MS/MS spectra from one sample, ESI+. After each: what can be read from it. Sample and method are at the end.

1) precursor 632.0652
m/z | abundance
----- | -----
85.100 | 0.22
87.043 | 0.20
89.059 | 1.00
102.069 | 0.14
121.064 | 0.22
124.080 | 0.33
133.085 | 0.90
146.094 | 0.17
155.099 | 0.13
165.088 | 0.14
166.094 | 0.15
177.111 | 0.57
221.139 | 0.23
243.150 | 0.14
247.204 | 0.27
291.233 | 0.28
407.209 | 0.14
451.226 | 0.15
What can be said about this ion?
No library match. No formula scored well. By mass alone: 89.059 C4H9O2+, 85.100 C6H13+. Eluted at 6.2 min.

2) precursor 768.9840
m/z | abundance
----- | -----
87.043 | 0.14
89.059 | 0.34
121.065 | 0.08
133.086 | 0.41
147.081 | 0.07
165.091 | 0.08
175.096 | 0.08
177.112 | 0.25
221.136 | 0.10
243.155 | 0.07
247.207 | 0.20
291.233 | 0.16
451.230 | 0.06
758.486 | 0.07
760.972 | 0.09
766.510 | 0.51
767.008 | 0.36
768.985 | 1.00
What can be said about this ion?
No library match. No formula scored well. By mass alone: 133.086 C6H13O3+, 121.065 C8H9O+, 89.059 C4H9O2+. Eluted at 6.3 min.

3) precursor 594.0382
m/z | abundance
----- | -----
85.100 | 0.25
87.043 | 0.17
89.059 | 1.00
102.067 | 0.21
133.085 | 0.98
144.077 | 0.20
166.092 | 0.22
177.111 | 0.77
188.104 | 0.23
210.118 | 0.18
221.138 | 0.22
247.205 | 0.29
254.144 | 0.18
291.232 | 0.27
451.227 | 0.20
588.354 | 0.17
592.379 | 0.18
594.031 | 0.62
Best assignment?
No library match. No formula scored well. By mass alone: 89.059 C4H9O2+, 87.043 C4H7O2+, 85.100 C6H13+. Eluted at 6.3 min.

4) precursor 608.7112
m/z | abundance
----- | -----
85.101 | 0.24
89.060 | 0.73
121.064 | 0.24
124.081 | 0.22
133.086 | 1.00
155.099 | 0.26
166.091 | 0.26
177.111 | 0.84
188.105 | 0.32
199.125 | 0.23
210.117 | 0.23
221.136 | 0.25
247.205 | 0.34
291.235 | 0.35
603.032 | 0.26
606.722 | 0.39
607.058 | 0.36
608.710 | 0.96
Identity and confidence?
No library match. No formula scored well. By mass alone: 133.086 C6H13O3+, 89.060 C4H9O2+, 85.101 C6H13+. Eluted at 6.2 min.

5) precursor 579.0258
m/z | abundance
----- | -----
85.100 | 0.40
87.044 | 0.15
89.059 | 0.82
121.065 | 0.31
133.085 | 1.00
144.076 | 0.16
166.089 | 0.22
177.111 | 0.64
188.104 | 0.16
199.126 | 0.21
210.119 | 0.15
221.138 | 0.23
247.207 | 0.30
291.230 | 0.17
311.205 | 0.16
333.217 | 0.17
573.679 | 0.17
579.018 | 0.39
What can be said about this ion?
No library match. No formula scored well. By mass alone: 89.059 C4H9O2+, 87.044 C4H7O2+, 85.100 C6H13+. Eluted at 6.3 min.

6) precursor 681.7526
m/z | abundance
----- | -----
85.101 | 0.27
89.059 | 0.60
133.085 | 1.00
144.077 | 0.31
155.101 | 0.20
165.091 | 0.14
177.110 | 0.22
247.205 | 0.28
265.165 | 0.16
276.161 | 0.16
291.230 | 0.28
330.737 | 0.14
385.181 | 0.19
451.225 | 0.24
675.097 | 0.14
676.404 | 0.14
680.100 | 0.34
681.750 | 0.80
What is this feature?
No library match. No formula scored well. By mass alone: 89.059 C4H9O2+, 85.101 C6H13+. Eluted at 6.2 min.

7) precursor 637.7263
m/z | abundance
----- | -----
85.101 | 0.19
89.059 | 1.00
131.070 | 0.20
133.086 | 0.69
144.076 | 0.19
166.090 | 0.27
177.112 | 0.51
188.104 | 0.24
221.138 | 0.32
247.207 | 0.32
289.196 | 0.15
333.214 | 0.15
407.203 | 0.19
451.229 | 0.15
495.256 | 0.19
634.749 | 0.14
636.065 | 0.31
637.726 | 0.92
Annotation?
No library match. No formula scored well. By mass alone: 144.076 C5H10N3O2+, 133.086 C6H13O3+, 89.059 C4H9O2+, 85.101 C6H13+. Eluted at 6.2 min.

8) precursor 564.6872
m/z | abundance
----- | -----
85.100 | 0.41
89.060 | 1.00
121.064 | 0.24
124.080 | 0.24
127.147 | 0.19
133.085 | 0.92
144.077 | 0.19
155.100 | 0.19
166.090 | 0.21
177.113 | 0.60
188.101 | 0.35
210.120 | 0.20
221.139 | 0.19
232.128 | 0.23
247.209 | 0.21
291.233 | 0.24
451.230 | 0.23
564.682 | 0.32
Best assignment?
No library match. No formula scored well. By mass alone: 89.060 C4H9O2+, 85.100 C6H13+. Eluted at 6.3 min.

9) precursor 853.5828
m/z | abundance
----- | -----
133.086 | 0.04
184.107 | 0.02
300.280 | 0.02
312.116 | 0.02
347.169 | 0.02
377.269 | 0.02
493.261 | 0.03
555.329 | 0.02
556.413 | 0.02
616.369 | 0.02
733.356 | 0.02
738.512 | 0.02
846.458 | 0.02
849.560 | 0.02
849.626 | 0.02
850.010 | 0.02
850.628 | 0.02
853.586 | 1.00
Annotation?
Ion formula probably C42H86NaO15+. This ion alone may not settle the call. Eluted at 6.2 min.

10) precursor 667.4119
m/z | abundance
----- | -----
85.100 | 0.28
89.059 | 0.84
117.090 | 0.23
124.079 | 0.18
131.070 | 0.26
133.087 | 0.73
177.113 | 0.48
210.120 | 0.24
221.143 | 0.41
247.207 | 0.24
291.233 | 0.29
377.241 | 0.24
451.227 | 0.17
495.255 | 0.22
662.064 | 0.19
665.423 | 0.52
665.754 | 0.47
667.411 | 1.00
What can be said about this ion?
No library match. No formula scored well. By mass alone: 89.059 C4H9O2+. Eluted at 6.2 min.

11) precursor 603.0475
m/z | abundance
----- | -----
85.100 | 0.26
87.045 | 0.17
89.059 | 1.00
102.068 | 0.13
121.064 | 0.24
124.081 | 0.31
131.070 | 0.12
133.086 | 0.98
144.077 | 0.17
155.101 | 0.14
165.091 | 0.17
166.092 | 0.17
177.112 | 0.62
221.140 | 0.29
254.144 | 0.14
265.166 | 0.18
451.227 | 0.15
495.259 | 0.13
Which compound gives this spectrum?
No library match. No formula scored well. By mass alone: 89.059 C4H9O2+, 87.045 C4H7O2+, 85.100 C6H13+. Eluted at 6.3 min.

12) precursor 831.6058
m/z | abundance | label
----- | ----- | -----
115.070 | 0.11 | 
117.090 | 1.00 | C6H13O2+
131.087 | 0.08 | 
135.115 | 0.09 | 
169.104 | 0.10 | 
175.131 | 0.69 | 
233.173 | 0.27 | C12H25O4+
276.165 | 0.08 | 
291.217 | 0.33 | C15H31O5+
407.306 | 0.11 | 
465.338 | 0.09 | C24H49O8+
599.429 | 0.10 | 
692.973 | 0.11 | 
793.513 | 0.09 | 
823.077 | 0.08 | 
828.426 | 0.08 | 
829.508 | 0.12 | 
831.608 | 0.37 | C42H87O15+ (precursor)
Annotation?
[M+H]+ of C42H86O15, probably CC(O)COC(C)COC(C)COC(C)COC(C)COC(C)COC(C)COC(C)COC(C)COC(C)COC(C)COC(C)COC(C)COC(C)CO. Class: Organooxygen compounds. Estimated probability 0.72. Eluted at 6.2 min.
Candidates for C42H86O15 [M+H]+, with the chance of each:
- CC(O)COC(C)COC(C)COC(C)COC(C)COC(C)COC(C)COC(C)COC(C)COC(C)COC(C)COC(C)COC(C)COC(C)CO (72%)
- other (28%)

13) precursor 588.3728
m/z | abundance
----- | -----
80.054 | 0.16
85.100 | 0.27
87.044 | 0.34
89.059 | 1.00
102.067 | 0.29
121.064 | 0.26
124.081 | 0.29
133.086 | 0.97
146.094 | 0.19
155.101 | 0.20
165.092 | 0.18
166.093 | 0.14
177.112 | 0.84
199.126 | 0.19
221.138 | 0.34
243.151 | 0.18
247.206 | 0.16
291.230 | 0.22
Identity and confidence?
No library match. No formula scored well. By mass alone: 89.059 C4H9O2+, 87.044 C4H7O2+, 85.100 C6H13+. Eluted at 6.3 min.

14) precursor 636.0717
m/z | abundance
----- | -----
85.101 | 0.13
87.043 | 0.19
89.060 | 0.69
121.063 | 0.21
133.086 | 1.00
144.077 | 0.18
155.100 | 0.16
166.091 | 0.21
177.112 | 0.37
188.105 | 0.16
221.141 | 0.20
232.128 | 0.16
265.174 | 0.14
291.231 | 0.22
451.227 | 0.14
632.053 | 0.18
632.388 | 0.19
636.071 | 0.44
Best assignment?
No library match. No formula scored well. By mass alone: 133.086 C6H13O3+, 89.060 C4H9O2+, 87.043 C4H7O2+, 85.101 C6H13+. Eluted at 6.2 min.

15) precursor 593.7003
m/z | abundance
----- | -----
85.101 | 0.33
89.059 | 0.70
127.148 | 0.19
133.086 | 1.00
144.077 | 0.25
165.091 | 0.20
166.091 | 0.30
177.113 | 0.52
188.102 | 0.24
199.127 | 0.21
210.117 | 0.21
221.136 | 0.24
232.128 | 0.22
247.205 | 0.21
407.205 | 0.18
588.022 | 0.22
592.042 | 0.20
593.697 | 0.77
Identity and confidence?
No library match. No formula scored well. By mass alone: 127.148 C9H19+, 89.059 C4H9O2+, 85.101 C6H13+. Eluted at 6.3 min.

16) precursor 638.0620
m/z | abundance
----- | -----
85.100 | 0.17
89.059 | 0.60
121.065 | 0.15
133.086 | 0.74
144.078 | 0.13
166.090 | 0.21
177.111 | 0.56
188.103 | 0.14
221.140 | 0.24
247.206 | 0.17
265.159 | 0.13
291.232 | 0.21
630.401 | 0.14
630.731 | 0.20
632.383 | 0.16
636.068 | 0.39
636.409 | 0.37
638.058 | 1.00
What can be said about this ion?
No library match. No formula scored well. By mass alone: 133.086 C6H13O3+, 89.059 C4H9O2+, 85.100 C6H13+. Eluted at 6.2 min.

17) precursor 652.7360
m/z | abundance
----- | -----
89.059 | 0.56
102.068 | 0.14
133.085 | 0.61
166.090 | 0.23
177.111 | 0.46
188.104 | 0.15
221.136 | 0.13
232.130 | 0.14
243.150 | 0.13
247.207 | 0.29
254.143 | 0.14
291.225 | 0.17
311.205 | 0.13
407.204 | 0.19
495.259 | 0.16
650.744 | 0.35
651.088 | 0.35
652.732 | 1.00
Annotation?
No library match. No formula scored well. By mass alone: 89.059 C4H9O2+. Eluted at 6.2 min.

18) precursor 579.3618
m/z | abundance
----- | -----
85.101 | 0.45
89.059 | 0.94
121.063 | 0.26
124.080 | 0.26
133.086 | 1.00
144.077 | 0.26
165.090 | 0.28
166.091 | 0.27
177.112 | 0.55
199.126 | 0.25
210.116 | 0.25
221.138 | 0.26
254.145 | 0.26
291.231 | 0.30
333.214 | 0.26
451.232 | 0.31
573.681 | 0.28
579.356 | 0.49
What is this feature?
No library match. No formula scored well. By mass alone: 89.059 C4H9O2+, 85.101 C6H13+. Eluted at 6.3 min.

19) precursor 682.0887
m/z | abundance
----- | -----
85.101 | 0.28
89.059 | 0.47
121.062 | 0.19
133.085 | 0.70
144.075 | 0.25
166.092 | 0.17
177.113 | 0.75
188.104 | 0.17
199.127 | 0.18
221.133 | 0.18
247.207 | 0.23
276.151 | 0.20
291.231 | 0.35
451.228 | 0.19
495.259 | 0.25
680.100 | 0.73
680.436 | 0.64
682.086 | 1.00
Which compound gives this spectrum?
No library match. No formula scored well. By mass alone: 89.059 C4H9O2+, 85.101 C6H13+. Eluted at 6.2 min.

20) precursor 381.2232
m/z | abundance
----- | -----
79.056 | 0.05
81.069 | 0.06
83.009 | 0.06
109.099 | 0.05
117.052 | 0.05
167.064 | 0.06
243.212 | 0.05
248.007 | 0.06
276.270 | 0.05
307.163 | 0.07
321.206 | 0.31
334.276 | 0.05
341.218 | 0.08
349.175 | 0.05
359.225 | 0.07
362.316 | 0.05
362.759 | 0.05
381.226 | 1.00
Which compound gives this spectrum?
Ion formula probably C19H34NaO6+. This scan alone may not settle the call. Eluted at 6.2 min.

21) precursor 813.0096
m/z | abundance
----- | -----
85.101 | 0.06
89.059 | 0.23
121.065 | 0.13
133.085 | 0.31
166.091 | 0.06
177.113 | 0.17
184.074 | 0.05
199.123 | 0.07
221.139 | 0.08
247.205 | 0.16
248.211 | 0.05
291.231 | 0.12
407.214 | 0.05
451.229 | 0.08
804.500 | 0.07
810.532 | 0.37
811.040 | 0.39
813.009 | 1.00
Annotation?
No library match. No formula scored well. By mass alone: 89.059 C4H9O2+, 85.101 C6H13+. Eluted at 6.3 min.

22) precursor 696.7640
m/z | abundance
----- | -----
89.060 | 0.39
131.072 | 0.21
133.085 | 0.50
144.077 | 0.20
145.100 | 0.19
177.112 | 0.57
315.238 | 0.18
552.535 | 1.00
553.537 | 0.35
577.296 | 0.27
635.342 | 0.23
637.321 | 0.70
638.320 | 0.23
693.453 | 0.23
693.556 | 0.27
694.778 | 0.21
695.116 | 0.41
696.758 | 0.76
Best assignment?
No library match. No formula scored well. By mass alone: 89.060 C4H9O2+. Eluted at 6.2 min.

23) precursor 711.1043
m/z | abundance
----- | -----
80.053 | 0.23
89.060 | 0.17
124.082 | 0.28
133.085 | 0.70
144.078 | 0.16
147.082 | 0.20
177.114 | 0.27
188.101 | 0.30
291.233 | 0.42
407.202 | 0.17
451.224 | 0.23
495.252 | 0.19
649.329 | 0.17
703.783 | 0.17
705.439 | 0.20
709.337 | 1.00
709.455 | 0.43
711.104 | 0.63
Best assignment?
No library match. No formula scored well. By mass alone: 89.060 C4H9O2+. Eluted at 6.2 min.

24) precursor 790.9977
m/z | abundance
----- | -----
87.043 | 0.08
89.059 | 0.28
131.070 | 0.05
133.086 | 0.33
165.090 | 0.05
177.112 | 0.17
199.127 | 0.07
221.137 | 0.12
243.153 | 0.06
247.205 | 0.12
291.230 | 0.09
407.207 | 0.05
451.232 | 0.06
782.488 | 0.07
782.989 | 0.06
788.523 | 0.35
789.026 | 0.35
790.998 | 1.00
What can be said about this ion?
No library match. No formula scored well. By mass alone: 133.086 C6H13O3+, 89.059 C4H9O2+, 87.043 C4H7O2+. Eluted at 6.3 min.

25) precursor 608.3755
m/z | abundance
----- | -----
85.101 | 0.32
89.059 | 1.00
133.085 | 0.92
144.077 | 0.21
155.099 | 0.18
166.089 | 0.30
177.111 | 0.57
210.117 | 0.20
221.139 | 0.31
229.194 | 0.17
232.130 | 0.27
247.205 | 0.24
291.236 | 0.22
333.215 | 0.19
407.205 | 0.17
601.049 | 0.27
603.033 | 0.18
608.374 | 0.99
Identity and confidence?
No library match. No formula scored well. By mass alone: 89.059 C4H9O2+, 85.101 C6H13+. Eluted at 6.3 min.

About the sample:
Organism: Homo sapiens
MS platform: maXis
Study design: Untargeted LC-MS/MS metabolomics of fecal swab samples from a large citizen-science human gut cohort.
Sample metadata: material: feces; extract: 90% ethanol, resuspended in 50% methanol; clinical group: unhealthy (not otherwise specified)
Study: AmericanGut3K dataset
Accession: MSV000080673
